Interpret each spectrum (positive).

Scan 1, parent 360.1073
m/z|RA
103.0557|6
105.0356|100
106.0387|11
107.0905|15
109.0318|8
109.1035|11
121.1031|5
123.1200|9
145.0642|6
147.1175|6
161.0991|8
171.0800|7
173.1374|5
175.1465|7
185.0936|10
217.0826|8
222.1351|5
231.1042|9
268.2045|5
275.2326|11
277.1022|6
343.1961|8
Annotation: Fragments with one fitting formula: 147.1175 C11H15+, 103.0557 C8H7+. Retention time: 4.6 min.

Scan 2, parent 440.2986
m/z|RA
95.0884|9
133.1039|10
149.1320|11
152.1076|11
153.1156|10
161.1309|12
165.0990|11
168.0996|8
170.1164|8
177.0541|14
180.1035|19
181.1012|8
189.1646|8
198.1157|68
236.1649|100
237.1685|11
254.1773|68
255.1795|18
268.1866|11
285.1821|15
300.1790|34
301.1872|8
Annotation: Ion formula probably C24H42NO6+. This spectrum alone may not be enough to confirm it. Retention time: 4.8 min.
Peak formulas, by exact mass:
- m/z 254.1773 C14H24NO3+
- m/z 236.1649 C14H22NO2+
- m/z 189.1646 C14H21+
- m/z 181.1012 C14H13+
- m/z 180.1035 C10H14NO2+
- m/z 152.1076 C9H14NO+

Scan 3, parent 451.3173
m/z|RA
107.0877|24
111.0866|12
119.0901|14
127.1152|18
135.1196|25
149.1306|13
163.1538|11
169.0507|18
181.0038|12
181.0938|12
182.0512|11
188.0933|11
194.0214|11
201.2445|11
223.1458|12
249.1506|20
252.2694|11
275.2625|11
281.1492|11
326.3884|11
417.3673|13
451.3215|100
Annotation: Ion formula probably C28H44NaO3+. Another ion of the same compound would help confirm this. Some main peaks are unassigned, so the spectrum may be mixed. Retention time: 7.8 min.

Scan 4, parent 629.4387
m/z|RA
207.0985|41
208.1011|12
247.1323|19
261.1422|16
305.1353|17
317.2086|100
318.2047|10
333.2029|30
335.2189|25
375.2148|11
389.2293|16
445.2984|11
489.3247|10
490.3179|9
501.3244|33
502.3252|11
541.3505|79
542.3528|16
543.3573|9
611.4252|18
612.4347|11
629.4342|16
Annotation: Ion formula probably C36H62NaO7+. Retention time: 8.1 min.
Peak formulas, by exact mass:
- m/z 541.3505 C31H50NaO6+
- m/z 501.3244 C28H46NaO6+
- m/z 489.3247 C29H45O6+
- m/z 445.2984 C27H41O5+
- m/z 389.2293 C21H34NaO5+
- m/z 375.2148 C20H32NaO5+
- m/z 335.2189 C18H32NaO4+
- m/z 317.2086 C18H30NaO3+
- m/z 247.1323 C13H20NaO3+

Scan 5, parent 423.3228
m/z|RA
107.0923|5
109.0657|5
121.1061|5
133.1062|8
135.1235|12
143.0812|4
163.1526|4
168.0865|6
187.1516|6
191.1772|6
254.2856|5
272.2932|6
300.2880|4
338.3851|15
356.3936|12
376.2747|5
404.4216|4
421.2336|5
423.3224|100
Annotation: Composition C27H44NaO2+; not identified further. Another ion of the same compound would help confirm this. Retention time: 8.5 min.

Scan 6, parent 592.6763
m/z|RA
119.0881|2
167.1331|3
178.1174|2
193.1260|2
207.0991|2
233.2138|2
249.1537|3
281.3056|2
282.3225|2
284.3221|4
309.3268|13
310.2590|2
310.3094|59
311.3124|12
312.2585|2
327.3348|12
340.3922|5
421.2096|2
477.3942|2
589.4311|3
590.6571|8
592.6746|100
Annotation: Ion formula probably C41H86N+. Retention time: 9.5 min.

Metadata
Listed for the study as a whole: Trachymyrmex septentrionalis, Trichoderma sp. JKS1884
MS platform: maXis
Material: fungus garden
Time: day 0
Extract: dichloromethane:methanol 2:1
Treatment: untreated (dry)
Dataset: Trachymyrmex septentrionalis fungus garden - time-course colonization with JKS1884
